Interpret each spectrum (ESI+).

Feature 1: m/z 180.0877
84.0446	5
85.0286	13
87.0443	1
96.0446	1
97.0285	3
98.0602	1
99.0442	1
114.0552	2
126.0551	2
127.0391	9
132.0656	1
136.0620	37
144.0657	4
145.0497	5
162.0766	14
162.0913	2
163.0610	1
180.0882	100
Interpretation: Tentative composition C6H14NO5+. This scan alone may not settle the call. It comes off at 0.3 min.
Chance of each structure for C6H13NO5 [M+H]+: 13% Tricine, O=C(O)CNC(CO)(CO)CO; 87% other
Assigned peaks: 84.0446 = C4H6NO+ (loss of C2H8O4); 85.0286 = C4H5O2+ (loss of C2H9NO3); 97.0285 = C5H5O2+ (loss of CH9NO3); 114.0552 = C5H8NO2+ (loss of CH6O3); 126.0551 = C6H8NO2+ (loss of 3 H2O); 127.0391 = C6H7O3+ (loss of 2 H2O + NH3); 144.0657 = C6H10NO3+ (loss of 2 H2O); 145.0497 = C6H9O4+ (loss of H2O + NH3); 162.0766 = C6H12NO4+ (loss of H2O); 180.0882 = precursor

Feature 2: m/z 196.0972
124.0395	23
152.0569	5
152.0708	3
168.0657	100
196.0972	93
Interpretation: Ion C10H14NO3+, likely [M]+ of C10H14NO3; structure open. It comes off at 0.4 min.
Chance of each structure for C10H14NO3 [M]+: 17% CCOC(=O)c1ccc[n+](CCO)c1 (in silico); 4% CCOC(=O)c1cc[n+](CCO)cc1 (in silico); 79% other
Assigned peaks: 124.0395 = C6H6NO2+ (loss of C4H8O); 168.0657 = C8H10NO3+ (loss of C2H4); 196.0972 = precursor

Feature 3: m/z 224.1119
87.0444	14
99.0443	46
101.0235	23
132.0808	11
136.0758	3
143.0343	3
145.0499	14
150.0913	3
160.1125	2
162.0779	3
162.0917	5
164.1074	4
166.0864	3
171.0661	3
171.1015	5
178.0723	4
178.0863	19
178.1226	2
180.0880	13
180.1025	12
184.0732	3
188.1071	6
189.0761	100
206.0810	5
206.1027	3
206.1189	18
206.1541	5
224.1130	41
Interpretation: [M+NH4]+ of C8H14O6; a weak lead is bis(2-hydroxyethyl) butanedioate, O=C(CCC(=O)OCCO)OCCO or something close to it. It comes off at 0.5 min.
Chance of each structure for C8H14O6 [M+NH4]+: 35% bis(2-hydroxyethyl) butanedioate, O=C(CCC(=O)OCCO)OCCO; 65% other
Assigned peaks: 87.0444 = C4H7O2+ (loss of C4H11NO4); 99.0443 = C5H7O2+ (loss of C3H11NO4); 101.0235 = C4H5O3+ (loss of C4H13NO3); 145.0499 = C6H9O4+ (loss of C2H9NO2); 178.0723 = C6H12NO5+ (loss of C2H6O); 189.0761 = C8H13O5+ (loss of H2O + NH3); 224.1130 = precursor

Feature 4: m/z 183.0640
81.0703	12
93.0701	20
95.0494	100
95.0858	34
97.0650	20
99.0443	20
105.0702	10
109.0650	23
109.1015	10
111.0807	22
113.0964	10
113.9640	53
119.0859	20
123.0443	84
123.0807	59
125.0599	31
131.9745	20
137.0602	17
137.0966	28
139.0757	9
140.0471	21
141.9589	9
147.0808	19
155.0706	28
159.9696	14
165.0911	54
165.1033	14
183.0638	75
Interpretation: By mass alone: 155.0706 C8H11O3+, 137.0602 C8H9O2+, 125.0599 C7H9O2+, 123.0443 C7H7O2+, 111.0807 C7H11O+, 109.0650 C7H9O+, 105.0702 C8H9+, 99.0443 C5H7O2+, 97.0650 C6H9O+, 95.0858 C7H11+, 95.0494 C6H7O+, 93.0701 C7H9+, 81.0703 C6H9+. It comes off at 0.6 min.

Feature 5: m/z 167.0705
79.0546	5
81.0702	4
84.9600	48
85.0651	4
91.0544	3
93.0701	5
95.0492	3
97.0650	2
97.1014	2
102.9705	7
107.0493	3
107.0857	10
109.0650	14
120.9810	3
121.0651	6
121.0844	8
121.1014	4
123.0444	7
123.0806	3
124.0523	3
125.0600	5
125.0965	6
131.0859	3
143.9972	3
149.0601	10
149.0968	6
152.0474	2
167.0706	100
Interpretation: Ion C9H11O3+, likely [M+H]+ of C9H10O3; structure open. It comes off at 0.6 min.

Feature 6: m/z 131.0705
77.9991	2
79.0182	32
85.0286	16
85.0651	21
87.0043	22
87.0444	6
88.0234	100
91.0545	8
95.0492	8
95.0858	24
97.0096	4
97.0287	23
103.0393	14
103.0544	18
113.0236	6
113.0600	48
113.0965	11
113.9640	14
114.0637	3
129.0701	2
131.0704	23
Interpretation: Ion C6H11O3+, likely [M+H]+ of C6H10O3; structure open. It comes off at 0.6 min.

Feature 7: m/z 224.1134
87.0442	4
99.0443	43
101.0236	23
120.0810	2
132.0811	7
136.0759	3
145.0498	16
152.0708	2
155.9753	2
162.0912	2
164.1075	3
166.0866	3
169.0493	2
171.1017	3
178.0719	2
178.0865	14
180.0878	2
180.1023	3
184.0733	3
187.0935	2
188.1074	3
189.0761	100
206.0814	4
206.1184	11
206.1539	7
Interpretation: [M+NH4]+ of C8H14O6; a weak lead is bis(2-hydroxyethyl) butanedioate, O=C(CCC(=O)OCCO)OCCO or something close to it. It comes off at 0.6 min.
Chance of each structure for C8H14O6 [M+NH4]+: 35% bis(2-hydroxyethyl) butanedioate, O=C(CCC(=O)OCCO)OCCO; 65% other
Assigned peaks: 99.0443 = C5H7O2+ (loss of C3H11NO4); 101.0236 = C4H5O3+ (loss of C4H13NO3); 145.0498 = C6H9O4+ (loss of C2H9NO2); 189.0761 = C8H13O5+ (loss of H2O + NH3)

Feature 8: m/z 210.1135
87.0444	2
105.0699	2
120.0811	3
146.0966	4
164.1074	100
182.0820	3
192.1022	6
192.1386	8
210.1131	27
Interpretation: [M+H]+ of C11H15NO3; best candidate, uncertain: 2-(2-hydroxyethylamino)-3-phenylpropanoic acid, O=C(O)C(Cc1ccccc1)NCCO. Likely class: Carboxylic acids and derivatives. It comes off at 0.6 min.
Chance of each structure for C11H15NO3 [M+H]+: 68% 2-(2-hydroxyethylamino)-3-phenylpropanoic acid, O=C(O)C(Cc1ccccc1)NCCO; 32% other
Assigned peaks: 164.1074 = C10H14NO+ (loss of CH2O2); 192.1022 = C11H14NO2+ (loss of H2O); 210.1131 = precursor

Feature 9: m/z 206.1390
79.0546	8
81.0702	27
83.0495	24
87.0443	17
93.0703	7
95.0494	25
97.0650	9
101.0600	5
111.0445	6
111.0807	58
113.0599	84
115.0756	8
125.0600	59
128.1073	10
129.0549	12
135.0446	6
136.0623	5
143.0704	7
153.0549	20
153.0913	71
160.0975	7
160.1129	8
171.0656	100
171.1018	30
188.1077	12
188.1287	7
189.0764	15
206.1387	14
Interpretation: Tentative composition C9H20NO4+. It comes off at 0.7 min.
Assigned peaks: 79.0546 = C6H7+ (loss of C3H13NO4); 81.0702 = C6H9+ (loss of C3H11NO4); 83.0495 = C5H7O+ (loss of C4H13NO3); 87.0443 = C4H7O2+ (loss of C5H13NO2); 93.0703 = C7H9+ (loss of C2H11NO4); 95.0494 = C6H7O+ (loss of C3H13NO3); 97.0650 = C6H9O+ (loss of C3H11NO3); 101.0600 = C5H9O2+ (loss of C4H11NO2); 111.0445 = C6H7O2+ (loss of C3H13NO2); 111.0807 = C7H11O+ (loss of C2H9NO3); 113.0599 = C6H9O2+ (loss of C3H11NO2); 115.0756 = C6H11O2+ (loss of C3H9NO2); 125.0600 = C7H9O2+ (loss of C2H11NO2); 129.0549 = C6H9O3+ (loss of C3H11NO); 143.0704 = C7H11O3+ (loss of C2H9NO); 153.0913 = C9H13O2+ (loss of 2 H2O + NH3); 160.0975 = C7H14NO3+ (loss of C2H6O); 171.1018 = C9H15O3+ (loss of H2O + NH3); 188.1287 = C9H18NO3+ (loss of H2O); 206.1387 = precursor

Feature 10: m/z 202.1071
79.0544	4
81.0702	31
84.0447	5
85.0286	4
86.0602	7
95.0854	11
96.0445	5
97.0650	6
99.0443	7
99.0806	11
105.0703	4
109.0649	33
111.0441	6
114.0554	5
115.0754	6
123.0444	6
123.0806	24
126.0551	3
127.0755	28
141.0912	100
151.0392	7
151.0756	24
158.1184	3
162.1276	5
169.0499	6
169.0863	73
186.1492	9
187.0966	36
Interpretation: Tentative composition C9H16NO4+. It comes off at 0.7 min.
Assigned peaks: 79.0544 = C6H7+ (loss of C3H9NO4); 81.0702 = C6H9+ (loss of C3H7NO4); 84.0447 = C4H6NO+ (loss of C5H10O3); 86.0602 = C4H8NO+ (loss of C5H8O3); 95.0854 = C7H11+ (loss of C2H5NO4); 96.0445 = C5H6NO+ (loss of C4H10O3); 97.0650 = C6H9O+ (loss of C3H7NO3); 99.0443 = C5H7O2+ (loss of C4H9NO2); 99.0806 = C6H11O+ (loss of C3H5NO3); 105.0703 = C8H9+ (loss of CH7NO4); 109.0649 = C7H9O+ (loss of C2H7NO3); 111.0441 = C6H7O2+ (loss of C3H9NO2); 114.0554 = C5H8NO2+ (loss of C4H8O2); 115.0754 = C6H11O2+ (loss of C3H5NO2); 123.0444 = C7H7O2+ (loss of C2H9NO2); 127.0755 = C7H11O2+ (loss of C2H5NO2); 141.0912 = C8H13O2+ (loss of CH3NO2)

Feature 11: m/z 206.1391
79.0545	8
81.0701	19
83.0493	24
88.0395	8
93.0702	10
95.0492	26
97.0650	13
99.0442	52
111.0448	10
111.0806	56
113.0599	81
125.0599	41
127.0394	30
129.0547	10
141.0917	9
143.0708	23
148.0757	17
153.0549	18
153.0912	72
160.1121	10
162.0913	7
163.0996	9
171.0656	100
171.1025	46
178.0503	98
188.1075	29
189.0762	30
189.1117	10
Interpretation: Tentative composition C9H20NO4+. It comes off at 0.8 min.
Assigned peaks: 79.0545 = C6H7+ (loss of C3H13NO4); 81.0701 = C6H9+ (loss of C3H11NO4); 83.0493 = C5H7O+ (loss of C4H13NO3); 93.0702 = C7H9+ (loss of C2H11NO4); 95.0492 = C6H7O+ (loss of C3H13NO3); 97.0650 = C6H9O+ (loss of C3H11NO3); 99.0442 = C5H7O2+ (loss of C4H13NO2); 111.0448 = C6H7O2+ (loss of C3H13NO2); 111.0806 = C7H11O+ (loss of C2H9NO3); 113.0599 = C6H9O2+ (loss of C3H11NO2); 125.0599 = C7H9O2+ (loss of C2H11NO2); 129.0547 = C6H9O3+ (loss of C3H11NO); 141.0917 = C8H13O2+ (loss of CH7NO2); 143.0708 = C7H11O3+ (loss of C2H9NO); 153.0912 = C9H13O2+ (loss of 2 H2O + NH3); 171.1025 = C9H15O3+ (loss of H2O + NH3)

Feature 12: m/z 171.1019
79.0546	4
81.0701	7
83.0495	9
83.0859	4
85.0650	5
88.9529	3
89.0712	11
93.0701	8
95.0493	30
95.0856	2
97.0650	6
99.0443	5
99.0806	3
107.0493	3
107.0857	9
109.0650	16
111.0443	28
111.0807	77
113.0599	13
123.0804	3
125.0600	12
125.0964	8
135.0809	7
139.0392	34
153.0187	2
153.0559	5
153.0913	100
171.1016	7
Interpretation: Ion C9H15O3+, likely [M+H]+ of C9H14O3; structure open. It comes off at 0.8 min.
Assigned peaks: 79.0546 = C6H7+ (loss of C3H8O3); 81.0701 = C6H9+ (loss of C3H6O3); 83.0495 = C5H7O+ (loss of C4H8O2); 83.0859 = C6H11+ (loss of C3H4O3); 85.0650 = C5H9O+ (loss of C4H6O2); 93.0701 = C7H9+ (loss of C2H6O3); 95.0493 = C6H7O+ (loss of C3H8O2); 97.0650 = C6H9O+ (loss of C3H6O2); 99.0443 = C5H7O2+ (loss of C4H8O); 107.0857 = C8H11+ (loss of CH2O2 + H2O); 109.0650 = C7H9O+ (loss of C2H6O2); 111.0443 = C6H7O2+ (loss of C3H8O); 111.0807 = C7H11O+ (loss of C2H4O2); 113.0599 = C6H9O2+ (loss of C3H6O); 125.0600 = C7H9O2+ (loss of C2H6O); 153.0913 = C9H13O2+ (loss of H2O); 171.1016 = precursor

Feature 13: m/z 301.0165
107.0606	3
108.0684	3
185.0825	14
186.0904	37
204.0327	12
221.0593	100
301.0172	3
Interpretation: Neutral losses: SO3 to 221.0593. Ranked ion formulas (unconfirmed): C10H10ClN4O3S+ (92% of fragment height). It comes off at 0.8 min.

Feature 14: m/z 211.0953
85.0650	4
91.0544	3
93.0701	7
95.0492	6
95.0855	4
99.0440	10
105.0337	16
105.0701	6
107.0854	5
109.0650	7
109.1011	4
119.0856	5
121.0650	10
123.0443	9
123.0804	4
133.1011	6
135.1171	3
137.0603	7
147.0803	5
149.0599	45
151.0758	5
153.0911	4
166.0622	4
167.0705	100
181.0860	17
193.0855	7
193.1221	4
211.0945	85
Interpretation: Tentative composition C9H16NaO4+. This scan alone may not settle the call. It comes off at 0.8 min.

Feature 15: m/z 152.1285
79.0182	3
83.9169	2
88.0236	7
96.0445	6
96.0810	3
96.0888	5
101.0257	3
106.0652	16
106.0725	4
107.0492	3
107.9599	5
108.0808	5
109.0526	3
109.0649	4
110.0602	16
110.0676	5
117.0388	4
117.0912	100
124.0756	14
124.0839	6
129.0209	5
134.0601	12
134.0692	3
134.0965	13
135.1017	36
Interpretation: Tentative composition C6H18NO3+. This scan alone may not settle the call. It comes off at 0.8 min.
Chance of each structure for C6H14O3 [M+NH4]+: 24% 2-(2-Ethoxyethoxy)ethanol, CCOCCOCCO; 76% other
Assigned peaks: 117.0912 = C6H13O2+ (loss of H2O + NH3); 135.1017 = C6H15O3+ (loss of NH3)

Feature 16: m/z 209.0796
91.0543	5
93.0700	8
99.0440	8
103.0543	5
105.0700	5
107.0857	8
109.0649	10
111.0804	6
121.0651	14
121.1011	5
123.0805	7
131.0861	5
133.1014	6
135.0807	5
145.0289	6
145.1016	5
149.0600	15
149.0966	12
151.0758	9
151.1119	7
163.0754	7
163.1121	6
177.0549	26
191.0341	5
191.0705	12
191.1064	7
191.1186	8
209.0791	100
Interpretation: Ion C9H14NaO4+, likely [M+Na]+ of C9H14O4; structure open. This ion alone may not settle the call. It comes off at 0.8 min.
Assigned peaks: 91.0543 = C7H7+ (loss of C2H7NaO4); 93.0700 = C7H9+ (loss of C2H5NaO4); 99.0440 = C5H7O2+ (loss of C4H7NaO2); 103.0543 = C8H7+ (loss of CH7NaO4); 105.0700 = C8H9+ (loss of CH5NaO4); 107.0857 = C8H11+ (loss of CH3NaO4); 109.0649 = C7H9O+ (loss of C2H5NaO3); 111.0804 = C7H11O+ (loss of C2H3NaO3); 121.0651 = C8H9O+ (loss of CH5NaO3); 149.0600 = C9H9O2+ (loss of H5NaO2); 151.0758 = C9H11O2+ (loss of H3NaO2); 209.0791 = precursor

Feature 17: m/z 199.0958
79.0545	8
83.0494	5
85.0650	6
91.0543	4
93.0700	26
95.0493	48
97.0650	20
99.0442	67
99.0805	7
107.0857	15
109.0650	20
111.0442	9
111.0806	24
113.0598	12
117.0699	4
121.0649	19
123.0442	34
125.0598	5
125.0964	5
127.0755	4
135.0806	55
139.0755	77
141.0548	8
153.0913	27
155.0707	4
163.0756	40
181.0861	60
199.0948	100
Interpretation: Neutral losses: H2O to 181.0861, 2 H2O to 163.0756, CH2O2 to 153.0913, C2H4O2 to 139.0755. By mass alone: 155.0707 C8H11O3+, 141.0548 C7H9O3+, 127.0755 C7H11O2+, 125.0598 C7H9O2+, 123.0442 C7H7O2+, 121.0649 C8H9O+, 113.0598 C6H9O2+, 111.0806 C7H11O+, 111.0442 C6H7O2+, 109.0650 C7H9O+, 107.0857 C8H11+, 99.0805 C6H11O+, 99.0442 C5H7O2+, 97.0650 C6H9O+, 95.0493 C6H7O+, 93.0700 C7H9+, 91.0543 C7H7+, 85.0650 C5H9O+, 83.0494 C5H7O+, 79.0545 C6H7+. It comes off at 0.8 min.

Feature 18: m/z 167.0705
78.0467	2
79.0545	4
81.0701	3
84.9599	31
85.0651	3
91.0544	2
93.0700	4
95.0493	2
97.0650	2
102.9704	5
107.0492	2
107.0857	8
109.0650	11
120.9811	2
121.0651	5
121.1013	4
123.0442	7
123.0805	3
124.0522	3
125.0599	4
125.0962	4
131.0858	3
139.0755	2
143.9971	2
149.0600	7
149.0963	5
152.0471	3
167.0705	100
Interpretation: Ion C9H11O3+, likely [M+H]+ of C9H10O3; structure open. It comes off at 0.8 min.

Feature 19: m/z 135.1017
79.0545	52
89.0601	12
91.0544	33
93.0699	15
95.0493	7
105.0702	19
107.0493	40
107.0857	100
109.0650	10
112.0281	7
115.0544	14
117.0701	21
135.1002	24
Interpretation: Ion formula C6H15O3+; adduct and structure open. It comes off at 0.8 min.

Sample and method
Acquired on: Q Exactive
Study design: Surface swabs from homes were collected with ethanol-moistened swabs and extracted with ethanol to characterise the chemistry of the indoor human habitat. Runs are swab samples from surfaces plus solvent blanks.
Run type: blank
Project: Homechem LCMS data
Keywords: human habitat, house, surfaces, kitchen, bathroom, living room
